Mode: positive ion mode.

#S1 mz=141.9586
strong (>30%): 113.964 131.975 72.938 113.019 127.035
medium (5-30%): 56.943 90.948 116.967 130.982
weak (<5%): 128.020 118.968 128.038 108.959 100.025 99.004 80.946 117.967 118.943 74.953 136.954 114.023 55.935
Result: Likely inorganic or metal-containing ion. Confidence 0.80.

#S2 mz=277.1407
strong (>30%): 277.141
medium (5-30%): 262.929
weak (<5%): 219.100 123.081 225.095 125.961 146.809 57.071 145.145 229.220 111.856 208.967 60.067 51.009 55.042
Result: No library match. Formula: undetermined. Low-mass fragments fit 145.145 C6H17N4+, 123.081 C8H11O+.

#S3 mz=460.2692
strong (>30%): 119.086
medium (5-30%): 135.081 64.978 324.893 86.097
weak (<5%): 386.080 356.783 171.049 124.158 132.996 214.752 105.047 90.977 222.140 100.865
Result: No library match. Formula candidates: C26H38NO6+, score 0.27. Low-mass fragments fit 135.081 C9H11O+, 119.086 C9H11+, 86.097 C5H12N+.

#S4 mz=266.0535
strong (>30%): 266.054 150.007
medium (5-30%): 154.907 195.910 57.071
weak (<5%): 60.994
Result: Tentative composition C9H13KN3O4+. Confidence 0.60.
Peaks: 266.054 = C9H13KN3O4+ (precursor); 150.007 = C4H5KN3O+; 57.071 = C4H9+
Candidates for C9H13N3O4 [M+K]+, with the chance of each: Deoxycytidine, N=c1ccn(C2CC(O)C(CO)O2)c(O)n1, p=0.37; something else, p=0.63

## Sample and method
MS platform: Q Exactive
Study design: A plate of chemical standards run on a Q Exactive to build reference MS/MS spectra for the GNPS library using the MSMS-Chooser workflow. Each well holds a different standard, so there is no experimental comparison.
Preparation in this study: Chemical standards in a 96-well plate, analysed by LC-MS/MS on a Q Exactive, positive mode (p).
Method: Q Exactive, positive mode, LC-MS/MS
Run type: standard
Data set: MSMS-Chooser - GNPS00006
